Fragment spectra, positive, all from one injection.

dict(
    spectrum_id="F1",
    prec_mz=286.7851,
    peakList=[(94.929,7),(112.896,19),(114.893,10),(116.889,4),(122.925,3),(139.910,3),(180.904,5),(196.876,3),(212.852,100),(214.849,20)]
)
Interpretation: Likely inorganic or metal-containing ion. Observed at 0.2 min.

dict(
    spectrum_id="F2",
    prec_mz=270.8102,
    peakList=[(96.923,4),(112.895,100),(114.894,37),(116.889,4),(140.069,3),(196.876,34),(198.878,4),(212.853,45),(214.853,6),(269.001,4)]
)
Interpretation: Likely inorganic or metal-containing ion. Observed at 0.2 min.

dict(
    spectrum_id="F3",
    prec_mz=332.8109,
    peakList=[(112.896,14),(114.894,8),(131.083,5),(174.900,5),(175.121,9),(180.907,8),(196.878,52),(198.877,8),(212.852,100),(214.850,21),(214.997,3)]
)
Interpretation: Likely inorganic or metal-containing ion. Observed at 0.2 min.

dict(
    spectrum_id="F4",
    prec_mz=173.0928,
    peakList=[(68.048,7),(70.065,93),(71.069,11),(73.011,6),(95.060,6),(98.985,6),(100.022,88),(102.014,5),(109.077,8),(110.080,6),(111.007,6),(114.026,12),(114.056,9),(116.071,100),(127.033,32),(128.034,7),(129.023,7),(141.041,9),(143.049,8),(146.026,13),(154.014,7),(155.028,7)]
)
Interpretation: Tentatively Glycyl-L-proline, NCC(=O)N1CCCC1C(=O)O or a related isomer (C7H12N2O3, [M+H]+). Observed at 0.3 min.
Possible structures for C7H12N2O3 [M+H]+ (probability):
- Glycyl-L-proline, NCC(=O)N1CCCC1C(=O)O (47%)
- none of these (53%)
Peak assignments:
- 116.071 C5H10NO2+
- 114.056 C5H8NO2+
- 109.077 C6H9N2+
- 95.060 C5H7N2+
- 70.065 C4H8N+

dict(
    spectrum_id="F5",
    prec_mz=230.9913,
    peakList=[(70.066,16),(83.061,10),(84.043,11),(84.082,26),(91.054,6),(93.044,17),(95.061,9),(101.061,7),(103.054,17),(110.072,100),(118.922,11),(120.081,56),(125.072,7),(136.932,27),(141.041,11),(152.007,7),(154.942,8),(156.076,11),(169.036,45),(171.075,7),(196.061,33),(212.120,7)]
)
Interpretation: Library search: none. No formula scored well. Observed at 0.3 min.

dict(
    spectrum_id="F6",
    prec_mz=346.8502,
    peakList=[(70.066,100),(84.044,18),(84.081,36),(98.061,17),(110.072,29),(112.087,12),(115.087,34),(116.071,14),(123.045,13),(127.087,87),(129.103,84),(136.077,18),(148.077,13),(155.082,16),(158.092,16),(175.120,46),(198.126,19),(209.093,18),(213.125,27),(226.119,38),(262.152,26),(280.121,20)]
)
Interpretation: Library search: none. No formula scored well. Fragments with one fitting formula: 136.077 C8H10NO+, 129.103 C6H13N2O+, 123.045 C7H7O2+, 116.071 C5H10NO2+, 115.087 C5H11N2O+, 98.061 C5H8NO+, 84.081 C5H10N+, 84.044 C4H6NO+, 70.066 C4H8N+. Commonly read as 136.077 (tyrosine immonium), 84.081 (lysine or pipecolate immonium), 84.044 (glutamate or glutamine fragment), though other structures fit. Observed at 0.3 min.

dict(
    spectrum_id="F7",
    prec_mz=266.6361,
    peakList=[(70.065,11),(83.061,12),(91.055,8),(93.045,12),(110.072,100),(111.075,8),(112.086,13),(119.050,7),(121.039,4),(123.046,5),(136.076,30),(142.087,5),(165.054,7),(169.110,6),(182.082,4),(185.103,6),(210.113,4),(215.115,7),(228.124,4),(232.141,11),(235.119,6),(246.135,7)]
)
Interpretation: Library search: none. No formula scored well. Observed at 0.4 min.

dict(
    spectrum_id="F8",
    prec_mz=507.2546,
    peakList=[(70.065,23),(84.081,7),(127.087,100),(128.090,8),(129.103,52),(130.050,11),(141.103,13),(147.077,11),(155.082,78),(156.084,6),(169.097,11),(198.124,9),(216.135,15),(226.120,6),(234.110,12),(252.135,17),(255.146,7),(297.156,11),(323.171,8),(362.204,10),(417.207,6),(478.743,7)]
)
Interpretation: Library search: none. No formula scored well. Fragments with one fitting formula: 147.077 C5H11N2O3+, 130.050 C5H8NO3+, 84.081 C5H10N+, 70.065 C4H8N+. Commonly read as 70.065 (proline immonium), though other structures fit. Observed at 0.4 min.

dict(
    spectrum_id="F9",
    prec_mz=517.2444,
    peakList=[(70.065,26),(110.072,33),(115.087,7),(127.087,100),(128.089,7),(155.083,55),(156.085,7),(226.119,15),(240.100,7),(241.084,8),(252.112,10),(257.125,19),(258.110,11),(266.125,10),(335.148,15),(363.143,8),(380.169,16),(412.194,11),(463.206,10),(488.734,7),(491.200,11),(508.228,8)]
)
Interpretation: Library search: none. No formula scored well. Fragments with one fitting formula: 115.087 C5H11N2O+, 70.065 C4H8N+. Commonly read as 70.065 (proline immonium), though other structures fit. Observed at 0.4 min.

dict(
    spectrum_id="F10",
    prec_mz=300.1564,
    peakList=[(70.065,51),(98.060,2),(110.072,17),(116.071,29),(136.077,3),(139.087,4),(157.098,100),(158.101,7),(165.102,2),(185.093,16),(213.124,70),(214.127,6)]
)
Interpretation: [M+H]+ of C13H21N3O5; probably Ser-Pro-Pro, NC(CO)C(=O)N1CCCC1C(=O)N1CCCC1C(=O)O or a near isomer. Observed at 0.4 min.
Possible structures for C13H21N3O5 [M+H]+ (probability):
- Ser-Pro-Pro, NC(CO)C(=O)N1CCCC1C(=O)N1CCCC1C(=O)O (77%)
- none of these (23%)
Peak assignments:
- 213.124 C10H17N2O3+
- 185.093 C8H13N2O3+
- 157.098 C7H13N2O2+
- 116.071 C5H10NO2+
- 110.072 C5H8N3+
- 70.065 C4H8N+

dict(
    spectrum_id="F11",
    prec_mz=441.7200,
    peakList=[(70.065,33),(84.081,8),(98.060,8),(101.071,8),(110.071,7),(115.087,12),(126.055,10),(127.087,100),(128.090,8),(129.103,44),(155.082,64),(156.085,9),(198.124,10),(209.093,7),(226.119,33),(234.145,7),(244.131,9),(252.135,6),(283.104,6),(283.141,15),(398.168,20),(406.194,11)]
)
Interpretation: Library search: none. No formula scored well. Fragments with one fitting formula: 115.087 C5H11N2O+, 101.071 C4H9N2O+, 84.081 C5H10N+, 70.065 C4H8N+. Commonly read as 70.065 (proline immonium), though other structures fit. Observed at 0.5 min.

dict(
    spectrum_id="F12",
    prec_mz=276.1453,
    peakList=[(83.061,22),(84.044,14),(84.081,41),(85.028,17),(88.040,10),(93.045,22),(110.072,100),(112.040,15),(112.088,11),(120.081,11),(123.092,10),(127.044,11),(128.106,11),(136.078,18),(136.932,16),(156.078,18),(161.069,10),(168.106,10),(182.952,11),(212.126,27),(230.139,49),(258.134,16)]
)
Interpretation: Tentative composition C12H22NO6+. This scan alone may not settle the call. Observed at 0.5 min.
Peak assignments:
- 258.134 C12H20NO5+
- 230.139 C11H20NO4+
- 120.081 C8H10N+
- 112.040 C5H6NO2+
- 88.040 C3H6NO2+
- 85.028 C4H5O2+
- 84.081 C5H10N+
- 84.044 C4H6NO+

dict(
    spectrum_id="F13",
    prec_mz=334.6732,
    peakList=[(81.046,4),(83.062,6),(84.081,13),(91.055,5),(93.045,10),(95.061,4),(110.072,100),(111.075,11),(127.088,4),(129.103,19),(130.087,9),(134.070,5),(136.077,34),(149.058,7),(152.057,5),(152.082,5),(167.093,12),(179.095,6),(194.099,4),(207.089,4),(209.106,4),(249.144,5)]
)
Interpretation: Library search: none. No formula scored well. Fragments with one fitting formula: 130.087 C6H12NO2+, 93.045 C5H5N2+, 84.081 C5H10N+, 83.062 C4H7N2+. Observed at 0.5 min.

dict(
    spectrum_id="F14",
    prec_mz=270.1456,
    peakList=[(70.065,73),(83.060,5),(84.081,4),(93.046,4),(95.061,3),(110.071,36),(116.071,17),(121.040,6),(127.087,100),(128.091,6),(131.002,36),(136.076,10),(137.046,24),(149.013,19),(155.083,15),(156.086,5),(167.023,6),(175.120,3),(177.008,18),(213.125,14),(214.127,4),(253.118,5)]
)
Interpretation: [M+H]+ of C12H19N3O4; probably Gly-Pro-Pro, NCC(=O)N1CCCC1C(=O)N1CCCC1C(=O)O or a near isomer. Observed at 0.5 min.
Possible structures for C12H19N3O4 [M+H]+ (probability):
- Gly-Pro-Pro, NCC(=O)N1CCCC1C(=O)N1CCCC1C(=O)O (74%)
- none of these (26%)
Peak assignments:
- 253.118 C12H17N2O4+
- 213.125 C10H17N2O3+
- 136.076 C8H10NO+
- 121.040 C6H5N2O+
- 116.071 C5H10NO2+
- 110.071 C5H8N3+
- 93.046 C5H5N2+
- 84.081 C5H10N+
- 83.060 C4H7N2+
- 70.065 C4H8N+

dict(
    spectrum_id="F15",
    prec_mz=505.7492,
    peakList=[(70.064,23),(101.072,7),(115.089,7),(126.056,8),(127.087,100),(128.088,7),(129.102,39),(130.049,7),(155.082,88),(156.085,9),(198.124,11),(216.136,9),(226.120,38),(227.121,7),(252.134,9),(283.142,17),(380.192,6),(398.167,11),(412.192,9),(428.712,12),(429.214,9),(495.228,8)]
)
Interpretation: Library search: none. No formula scored well. Fragments with one fitting formula: 126.056 C6H8NO2+, 101.072 C4H9N2O+, 70.064 C4H8N+. Commonly read as 70.064 (proline immonium), though other structures fit. Observed at 0.5 min.

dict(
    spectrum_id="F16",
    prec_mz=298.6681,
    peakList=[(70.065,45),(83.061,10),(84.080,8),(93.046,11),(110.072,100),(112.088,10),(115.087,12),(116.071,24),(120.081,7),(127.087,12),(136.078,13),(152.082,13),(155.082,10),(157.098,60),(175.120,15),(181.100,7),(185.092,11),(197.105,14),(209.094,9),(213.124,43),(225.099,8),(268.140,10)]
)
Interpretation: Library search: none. No formula scored well. Fragments with one fitting formula: 83.061 C4H7N2+, 70.065 C4H8N+. Commonly read as 70.065 (proline immonium), though other structures fit. Observed at 0.5 min.

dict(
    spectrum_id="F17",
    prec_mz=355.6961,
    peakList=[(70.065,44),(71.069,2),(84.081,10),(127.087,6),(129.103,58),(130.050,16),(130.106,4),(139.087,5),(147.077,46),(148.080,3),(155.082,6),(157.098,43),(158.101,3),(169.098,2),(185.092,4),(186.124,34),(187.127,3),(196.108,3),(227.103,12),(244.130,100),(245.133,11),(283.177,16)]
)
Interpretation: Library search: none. No formula scored well. Fragments with one fitting formula: 130.050 C5H8NO3+, 84.081 C5H10N+, 70.065 C4H8N+. Commonly read as 70.065 (proline immonium), though other structures fit. Observed at 0.5 min.

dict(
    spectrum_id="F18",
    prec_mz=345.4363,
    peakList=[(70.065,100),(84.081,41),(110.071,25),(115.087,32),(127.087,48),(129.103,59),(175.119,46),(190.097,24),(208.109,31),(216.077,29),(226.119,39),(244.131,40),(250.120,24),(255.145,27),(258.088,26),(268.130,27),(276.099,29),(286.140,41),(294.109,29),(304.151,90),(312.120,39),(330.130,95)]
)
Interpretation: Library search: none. No formula scored well. Fragments with one fitting formula: 129.103 C6H13N2O+, 115.087 C5H11N2O+, 84.081 C5H10N+, 70.065 C4H8N+. Commonly read as 84.081 (lysine or pipecolate immonium), 70.065 (proline immonium), though other structures fit. Observed at 0.5 min.

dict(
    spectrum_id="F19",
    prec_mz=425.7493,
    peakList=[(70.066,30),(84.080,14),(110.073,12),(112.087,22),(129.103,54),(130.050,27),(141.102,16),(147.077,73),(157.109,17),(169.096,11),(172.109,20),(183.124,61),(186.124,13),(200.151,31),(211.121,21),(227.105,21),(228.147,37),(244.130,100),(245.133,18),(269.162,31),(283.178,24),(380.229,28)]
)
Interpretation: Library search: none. No formula scored well. Fragments with one fitting formula: 147.077 C5H11N2O3+, 130.050 C5H8NO3+, 84.080 C5H10N+, 70.066 C4H8N+. Commonly read as 70.066 (proline immonium), though other structures fit. Observed at 0.5 min.

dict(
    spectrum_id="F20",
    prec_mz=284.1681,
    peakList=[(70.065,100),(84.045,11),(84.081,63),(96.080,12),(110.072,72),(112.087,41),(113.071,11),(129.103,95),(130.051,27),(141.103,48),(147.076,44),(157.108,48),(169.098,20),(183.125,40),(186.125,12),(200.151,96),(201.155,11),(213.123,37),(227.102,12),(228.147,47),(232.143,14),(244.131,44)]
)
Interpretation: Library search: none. No formula scored well. Fragments with one fitting formula: 157.108 C6H13N4O+, 147.076 C5H11N2O3+, 84.081 C5H10N+, 84.045 C4H6NO+, 70.065 C4H8N+. Commonly read as 84.081 (lysine or pipecolate immonium), 70.065 (proline immonium), though other structures fit. Observed at 0.5 min.

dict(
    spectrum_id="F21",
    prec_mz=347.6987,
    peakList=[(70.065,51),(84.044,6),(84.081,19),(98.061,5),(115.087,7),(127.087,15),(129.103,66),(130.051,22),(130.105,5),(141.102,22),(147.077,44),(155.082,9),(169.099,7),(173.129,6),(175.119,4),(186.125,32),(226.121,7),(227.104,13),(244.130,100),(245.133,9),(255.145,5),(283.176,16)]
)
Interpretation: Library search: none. No formula scored well. Fragments with one fitting formula: 130.051 C5H8NO3+, 115.087 C5H11N2O+, 84.081 C5H10N+, 84.044 C4H6NO+, 70.065 C4H8N+. Commonly read as 84.081 (lysine or pipecolate immonium), 70.065 (proline immonium), though other structures fit. Observed at 0.6 min.

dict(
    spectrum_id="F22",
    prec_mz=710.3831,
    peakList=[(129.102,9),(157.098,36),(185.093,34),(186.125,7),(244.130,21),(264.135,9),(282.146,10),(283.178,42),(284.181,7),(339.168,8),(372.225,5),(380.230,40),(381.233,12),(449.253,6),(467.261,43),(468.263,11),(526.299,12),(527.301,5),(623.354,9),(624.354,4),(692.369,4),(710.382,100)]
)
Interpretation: Ion C31H52N9O10+, likely [M+H]+ of C31H51N9O10; structure open. Observed at 0.6 min.
Possible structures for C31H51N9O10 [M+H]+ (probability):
- NCCCCC(NC(=O)CNC(=O)C1CCCN1C(=O)C1CCCN1C(=O)C(N)CO)C(=O)N1CCCC1C(=O)NC(CCC(N)=O)C(=O)O (in silico) (19%)
- none of these (81%)
Peak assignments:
- 710.382 precursor
- 623.354 C28H47N8O8+
- 264.135 C13H18N3O3+
- 185.093 C8H13N2O3+
- 157.098 C7H13N2O2+
- 129.102 C6H13N2O+

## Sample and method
Source: Homo sapiens
Acquired on: maXis
Method: Vials
Material: saliva
Extract: methanol
Time: time point 7
Title: SEED - Saliva Metabolomics
